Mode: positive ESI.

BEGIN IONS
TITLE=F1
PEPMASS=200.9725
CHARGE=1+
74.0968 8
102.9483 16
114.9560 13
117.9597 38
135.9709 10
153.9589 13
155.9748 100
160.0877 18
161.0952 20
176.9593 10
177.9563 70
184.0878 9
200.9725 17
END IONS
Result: Likely inorganic or metal-containing ion. RT 11.8 min.

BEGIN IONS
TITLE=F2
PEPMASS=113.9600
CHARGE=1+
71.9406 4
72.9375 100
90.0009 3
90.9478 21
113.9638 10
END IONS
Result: Likely inorganic or metal-containing ion. RT 11.9 min.

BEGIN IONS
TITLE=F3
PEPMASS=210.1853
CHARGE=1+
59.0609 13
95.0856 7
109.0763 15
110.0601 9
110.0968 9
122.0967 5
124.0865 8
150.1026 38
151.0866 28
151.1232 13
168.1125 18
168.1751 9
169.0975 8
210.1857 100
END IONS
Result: Tentative composition C13H24NO+. This scan alone may not settle the call. RT 11.8 min.

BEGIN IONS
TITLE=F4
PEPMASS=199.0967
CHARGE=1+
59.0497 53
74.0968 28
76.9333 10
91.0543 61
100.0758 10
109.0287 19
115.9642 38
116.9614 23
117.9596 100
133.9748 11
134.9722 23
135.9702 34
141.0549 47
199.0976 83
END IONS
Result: Tentative composition C10H15O4+. This scan alone may not settle the call. RT 11.9 min.

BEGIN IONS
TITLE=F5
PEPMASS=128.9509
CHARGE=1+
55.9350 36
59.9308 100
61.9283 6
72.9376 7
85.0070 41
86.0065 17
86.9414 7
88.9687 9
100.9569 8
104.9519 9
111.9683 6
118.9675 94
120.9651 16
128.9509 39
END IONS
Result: Likely inorganic or metal-containing ion. RT 11.9 min.

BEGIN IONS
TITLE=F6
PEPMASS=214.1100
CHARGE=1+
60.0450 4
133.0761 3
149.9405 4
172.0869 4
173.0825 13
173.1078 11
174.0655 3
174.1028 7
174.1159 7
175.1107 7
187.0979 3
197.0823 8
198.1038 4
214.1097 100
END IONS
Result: Tentative composition C11H12N5+. This scan alone may not settle the call. RT 11.8 min.

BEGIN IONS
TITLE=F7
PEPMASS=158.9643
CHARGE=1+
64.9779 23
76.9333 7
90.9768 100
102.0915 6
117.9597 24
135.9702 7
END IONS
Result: Likely inorganic or metal-containing ion. RT 11.8 min.

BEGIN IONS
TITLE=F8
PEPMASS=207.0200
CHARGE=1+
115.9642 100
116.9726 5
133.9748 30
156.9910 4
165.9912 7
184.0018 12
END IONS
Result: Likely inorganic or metal-containing ion. This scan alone may not settle the call. RT 11.9 min.

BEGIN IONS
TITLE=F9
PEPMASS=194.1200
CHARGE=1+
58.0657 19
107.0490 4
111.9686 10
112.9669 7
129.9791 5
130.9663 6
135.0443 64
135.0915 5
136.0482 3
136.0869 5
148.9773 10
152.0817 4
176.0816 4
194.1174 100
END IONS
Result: Ion C11H16NO2+, likely [M+H]+ of C11H15NO2; structure open. RT 11.9 min.
Peaks:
- 194.1174 C11H16NO2+ precursor
- 135.0443 C8H7O2+ loss of C3H9N
- 107.0490 C7H7O+ loss of C4H9NO
- 58.0657 C3H8N+

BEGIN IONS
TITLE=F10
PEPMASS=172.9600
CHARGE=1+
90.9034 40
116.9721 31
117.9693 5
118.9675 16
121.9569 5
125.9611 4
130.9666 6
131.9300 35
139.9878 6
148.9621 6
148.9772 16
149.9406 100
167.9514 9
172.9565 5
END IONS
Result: Likely inorganic or metal-containing ion. RT 11.9 min.

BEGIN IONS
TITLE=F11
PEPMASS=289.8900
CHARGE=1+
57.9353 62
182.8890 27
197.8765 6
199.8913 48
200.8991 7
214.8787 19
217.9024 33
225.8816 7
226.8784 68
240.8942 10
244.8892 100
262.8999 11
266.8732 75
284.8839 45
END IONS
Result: Likely inorganic or metal-containing ion. RT 11.9 min.

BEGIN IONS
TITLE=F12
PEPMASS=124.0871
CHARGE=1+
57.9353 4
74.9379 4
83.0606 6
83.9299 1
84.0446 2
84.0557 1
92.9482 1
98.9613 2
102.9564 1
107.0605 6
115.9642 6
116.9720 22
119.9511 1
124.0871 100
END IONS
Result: Ion C6H10N3+, likely [M+H]+ of C6H9N3; structure open. RT 11.9 min.

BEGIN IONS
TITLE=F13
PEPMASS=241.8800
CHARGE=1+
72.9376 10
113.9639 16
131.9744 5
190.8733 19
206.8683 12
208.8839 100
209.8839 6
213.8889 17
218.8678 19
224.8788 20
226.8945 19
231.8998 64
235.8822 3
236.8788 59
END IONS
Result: Likely inorganic or metal-containing ion. RT 11.9 min.

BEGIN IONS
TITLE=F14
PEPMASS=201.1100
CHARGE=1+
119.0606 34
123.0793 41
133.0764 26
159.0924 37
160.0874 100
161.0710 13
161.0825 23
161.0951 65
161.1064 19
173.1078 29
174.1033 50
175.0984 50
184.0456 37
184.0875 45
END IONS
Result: No confident formula. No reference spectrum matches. RT 11.8 min.

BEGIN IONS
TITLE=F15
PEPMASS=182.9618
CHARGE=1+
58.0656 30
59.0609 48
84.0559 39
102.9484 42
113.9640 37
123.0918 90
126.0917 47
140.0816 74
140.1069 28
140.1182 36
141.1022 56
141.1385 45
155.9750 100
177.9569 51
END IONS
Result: Likely inorganic or metal-containing ion. This scan alone may not settle the call. RT 11.8 min.

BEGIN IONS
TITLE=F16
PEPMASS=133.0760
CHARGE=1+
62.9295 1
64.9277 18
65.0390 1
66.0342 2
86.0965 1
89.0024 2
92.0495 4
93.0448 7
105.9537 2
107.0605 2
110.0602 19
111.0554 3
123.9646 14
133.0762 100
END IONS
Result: Ion formula C8H9N2+; adduct and structure open. May be an in-source fragment. RT 11.8 min.

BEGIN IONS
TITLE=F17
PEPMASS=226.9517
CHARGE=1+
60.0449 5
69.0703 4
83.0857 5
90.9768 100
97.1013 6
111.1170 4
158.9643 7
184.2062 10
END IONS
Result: Probably not a sample metabolite as such: salt cluster ion, C3HO4F3Na3+. RT 11.8 min.

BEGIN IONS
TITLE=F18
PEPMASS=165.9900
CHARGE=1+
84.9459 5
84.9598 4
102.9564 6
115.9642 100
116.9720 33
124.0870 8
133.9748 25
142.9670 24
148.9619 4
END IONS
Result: Likely inorganic or metal-containing ion. RT 11.9 min.

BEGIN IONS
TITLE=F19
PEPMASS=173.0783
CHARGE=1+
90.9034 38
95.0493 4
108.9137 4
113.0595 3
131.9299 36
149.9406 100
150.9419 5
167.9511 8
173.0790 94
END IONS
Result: Likely inorganic or metal-containing ion. RT 11.8 min.

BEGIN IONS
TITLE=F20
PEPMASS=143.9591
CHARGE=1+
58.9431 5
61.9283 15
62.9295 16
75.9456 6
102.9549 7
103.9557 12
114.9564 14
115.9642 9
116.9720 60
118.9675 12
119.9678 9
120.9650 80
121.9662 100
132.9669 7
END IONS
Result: Likely inorganic or metal-containing ion. RT 11.9 min.

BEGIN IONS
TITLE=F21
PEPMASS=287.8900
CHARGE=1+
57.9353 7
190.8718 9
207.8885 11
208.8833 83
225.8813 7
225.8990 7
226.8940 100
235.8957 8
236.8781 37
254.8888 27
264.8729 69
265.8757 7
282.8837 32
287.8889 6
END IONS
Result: Likely inorganic or metal-containing ion. RT 11.9 min.

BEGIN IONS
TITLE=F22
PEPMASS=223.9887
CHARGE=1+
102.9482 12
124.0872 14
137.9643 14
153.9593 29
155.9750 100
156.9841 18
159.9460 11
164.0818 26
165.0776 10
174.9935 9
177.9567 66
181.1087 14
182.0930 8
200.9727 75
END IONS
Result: Likely inorganic or metal-containing ion. RT 11.8 min.

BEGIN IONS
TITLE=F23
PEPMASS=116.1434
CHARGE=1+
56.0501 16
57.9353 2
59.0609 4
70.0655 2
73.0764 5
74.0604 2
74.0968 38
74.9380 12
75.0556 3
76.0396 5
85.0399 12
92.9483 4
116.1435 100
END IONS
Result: Ion C7H18N+, likely [M+H]+ of C7H17N; structure open. RT 11.8 min.

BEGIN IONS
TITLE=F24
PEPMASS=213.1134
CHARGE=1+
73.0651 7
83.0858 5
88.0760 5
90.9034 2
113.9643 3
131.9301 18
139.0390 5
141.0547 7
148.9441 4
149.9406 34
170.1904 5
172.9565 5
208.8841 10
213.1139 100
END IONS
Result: Likely inorganic or metal-containing ion. This scan alone may not settle the call. RT 11.8 min.

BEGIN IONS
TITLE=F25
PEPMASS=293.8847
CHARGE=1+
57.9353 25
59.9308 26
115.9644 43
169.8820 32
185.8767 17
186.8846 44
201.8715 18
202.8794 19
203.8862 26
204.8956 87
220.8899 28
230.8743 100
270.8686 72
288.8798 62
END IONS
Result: Likely inorganic or metal-containing ion. RT 11.9 min.

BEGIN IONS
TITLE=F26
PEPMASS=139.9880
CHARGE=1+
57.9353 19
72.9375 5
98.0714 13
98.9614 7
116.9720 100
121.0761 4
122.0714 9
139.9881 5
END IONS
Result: Probably not a sample metabolite as such: nickel adduct ion, NiC4H6N2+. RT 11.8 min.

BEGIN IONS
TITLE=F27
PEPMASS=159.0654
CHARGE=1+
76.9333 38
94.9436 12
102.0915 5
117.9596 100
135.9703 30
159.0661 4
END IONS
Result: Likely inorganic or metal-containing ion. RT 11.9 min.

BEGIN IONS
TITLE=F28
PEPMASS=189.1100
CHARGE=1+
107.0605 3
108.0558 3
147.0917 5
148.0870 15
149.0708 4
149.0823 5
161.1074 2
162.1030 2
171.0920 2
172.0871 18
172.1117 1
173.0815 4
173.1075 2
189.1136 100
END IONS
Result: No confident formula. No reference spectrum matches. RT 11.8 min.

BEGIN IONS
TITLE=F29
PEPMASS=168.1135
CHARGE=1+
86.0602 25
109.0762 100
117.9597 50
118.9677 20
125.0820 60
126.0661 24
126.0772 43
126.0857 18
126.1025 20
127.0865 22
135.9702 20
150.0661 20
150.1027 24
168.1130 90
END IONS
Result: Ion C8H14N3O+, likely [M+H]+ of C8H13N3O; structure open. RT 11.8 min.
Peaks:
- 168.1130 C8H14N3O+ precursor
- 150.1027 C8H12N3+ loss of H2O
- 127.0865 C6H11N2O+ loss of C2H3N
- 126.1025 C6H12N3+ loss of C2H2O
- 126.0661 C5H8N3O+ loss of C3H6
- 109.0762 C6H9N2+ loss of C2H5NO
- 86.0602 C4H8NO+ loss of C4H6N2

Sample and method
Instrument: Q Exactive
Run details: run type: blank
Title: SEED - Saliva Dataset
Accession: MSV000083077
